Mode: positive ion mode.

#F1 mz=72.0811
strong (>30%): 72.081 [C4H10N+ (precursor)] 55.055 [C4H7+ (loss of NH3)]
medium (5-30%): 57.058
weak (<5%): 56.058 56.050 [C3H6N+ (loss of CH4)]
What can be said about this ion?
Ion C4H10N+, likely [M+H]+ of C4H9N; structure open. Retention 2.8 min.

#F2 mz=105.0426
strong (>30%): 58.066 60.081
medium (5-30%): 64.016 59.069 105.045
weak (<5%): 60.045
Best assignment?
The ion is C4H6N2Na+. Another ion of the same compound would help confirm this. Retention 2.8 min.

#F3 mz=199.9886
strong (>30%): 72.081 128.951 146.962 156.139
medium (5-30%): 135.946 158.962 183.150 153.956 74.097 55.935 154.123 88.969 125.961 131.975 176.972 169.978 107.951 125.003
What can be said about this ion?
Likely inorganic or metal-containing ion. Retention 2.8 min.

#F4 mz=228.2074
strong (>30%): 72.081 [C4H10N+ (loss of C8H16N2O)] 156.139 [C9H18NO+ (loss of C3H8N2)] 183.150 [C10H19N2O+ (loss of C2H7N)]
medium (5-30%): 163.941 184.153 181.951 157.142 163.965
weak (<5%): 73.084 105.935 117.960 57.070 128.951 116.952 146.962 186.957
What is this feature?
Ion formula probably C12H26N3O+. Retention 2.8 min.

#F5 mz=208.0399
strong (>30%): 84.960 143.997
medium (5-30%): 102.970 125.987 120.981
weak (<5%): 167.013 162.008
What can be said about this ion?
Probably not a sample metabolite as such: calcium adduct ion, CaC7H10N3O2+. Retention 2.8 min.

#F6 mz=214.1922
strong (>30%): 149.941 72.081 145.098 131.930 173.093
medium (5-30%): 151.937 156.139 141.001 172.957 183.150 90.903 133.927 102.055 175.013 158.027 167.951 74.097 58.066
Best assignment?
Mass differences fit CH5N to 183.150. Fragments with one fitting formula: 74.097 C4H12N+, 72.081 C4H10N+, 58.066 C3H8N+. Retention 2.8 min.

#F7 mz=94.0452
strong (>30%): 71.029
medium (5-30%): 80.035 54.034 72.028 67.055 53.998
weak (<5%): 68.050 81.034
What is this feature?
Unassigned. Retention 2.9 min.

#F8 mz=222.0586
strong (>30%): 204.048 [C11H10NOS+ (loss of H2O)] 222.059 [C11H12NO2S+ (precursor)] 159.969
medium (5-30%): 141.959 113.964 [C3NO2S+ (loss of C8H12)] 205.052 131.975 72.937 176.053 [C10H10NS+ (loss of CH2O2)] 182.986 155.975
weak (<5%): 200.973 90.948 118.065 206.044
What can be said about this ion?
Ion formula probably C11H12NO2S+. The call may need more than this one scan. Retention 2.9 min.

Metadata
Source: Mus musculus
Mass spectrometer: Q Exactive
Preparation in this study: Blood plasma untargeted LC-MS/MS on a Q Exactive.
Sample metadata: time: 10 weeks; material: blood plasma
Data set: 2017 Mouse intermittent hypoxia (IH) - Blood plasma
